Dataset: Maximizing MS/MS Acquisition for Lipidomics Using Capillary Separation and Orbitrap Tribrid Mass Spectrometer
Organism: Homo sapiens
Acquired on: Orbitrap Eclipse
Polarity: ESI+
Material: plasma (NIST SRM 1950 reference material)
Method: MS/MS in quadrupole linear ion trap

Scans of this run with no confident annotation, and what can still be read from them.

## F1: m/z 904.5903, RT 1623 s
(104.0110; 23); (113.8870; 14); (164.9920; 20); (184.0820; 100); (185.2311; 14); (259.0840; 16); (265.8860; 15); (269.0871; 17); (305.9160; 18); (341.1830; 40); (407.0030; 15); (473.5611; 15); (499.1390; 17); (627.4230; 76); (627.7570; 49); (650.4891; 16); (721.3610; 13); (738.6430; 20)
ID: Ion formula probably C47H87NO13P+.

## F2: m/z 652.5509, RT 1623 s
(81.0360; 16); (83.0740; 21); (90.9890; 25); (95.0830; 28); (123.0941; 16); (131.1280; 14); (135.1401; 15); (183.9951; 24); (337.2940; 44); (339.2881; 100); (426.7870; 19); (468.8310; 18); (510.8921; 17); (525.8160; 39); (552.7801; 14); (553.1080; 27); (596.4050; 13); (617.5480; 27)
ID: Ion formula probably C39H74NO6+.

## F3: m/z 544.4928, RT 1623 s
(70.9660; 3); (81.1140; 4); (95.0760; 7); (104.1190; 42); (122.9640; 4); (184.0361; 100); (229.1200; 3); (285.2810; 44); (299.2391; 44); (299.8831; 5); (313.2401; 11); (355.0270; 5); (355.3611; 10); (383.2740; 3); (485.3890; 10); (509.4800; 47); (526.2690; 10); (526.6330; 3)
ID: Ion formula probably C32H66NO5+.
